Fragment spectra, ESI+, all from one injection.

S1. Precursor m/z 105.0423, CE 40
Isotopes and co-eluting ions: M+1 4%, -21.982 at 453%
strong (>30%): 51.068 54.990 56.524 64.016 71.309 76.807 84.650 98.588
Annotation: Ion formula probably C4H6N2Na+. Much of the strong signal is not assigned to this ion. Retention 1.6 min.

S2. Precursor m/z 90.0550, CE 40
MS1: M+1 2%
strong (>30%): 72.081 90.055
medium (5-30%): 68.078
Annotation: Ion formula C3H8NO2+; adduct and structure open. A better scan would help confirm this. Retention 1.7 min.

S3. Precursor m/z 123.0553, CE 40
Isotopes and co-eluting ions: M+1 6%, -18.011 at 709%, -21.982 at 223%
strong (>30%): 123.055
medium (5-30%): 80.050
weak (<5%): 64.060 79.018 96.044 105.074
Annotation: Tentatively Nicotinamide, NC(=O)c1cccnc1 or a related isomer (C6H6N2O, [M+H]+). Class: Pyridines and derivatives. Retention 1.7 min.
Peaks:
79.018: C5H3O+ loss of CH4N2
80.050: C5H6N+ loss of HNCO
96.044: C5H6NO+ loss of HCN
123.055: C6H7N2O+ precursor
Candidates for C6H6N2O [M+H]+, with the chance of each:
Nicotinamide, NC(=O)c1cccnc1, p=0.45
Isonicotinamide, NC(=O)c1ccncc1, p=0.03
something else, p=0.52

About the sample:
Source: Mus musculus
Instrument: Thermo Q Exactive Plus Orbitrap
Study design: Bone marrow-derived macrophages from wild-type and ApoE-knockout mice were profiled by HILIC LC-MS metabolomics to test how ApoE affects mitochondrial and central carbon metabolism. Wild-type cells were also stimulated with IL-4.
Treatment: IL-4
Dose: 20 ng/mL
Material: bone marrow-derived macrophages
Genotype: wild type
Time: 16 hours
Data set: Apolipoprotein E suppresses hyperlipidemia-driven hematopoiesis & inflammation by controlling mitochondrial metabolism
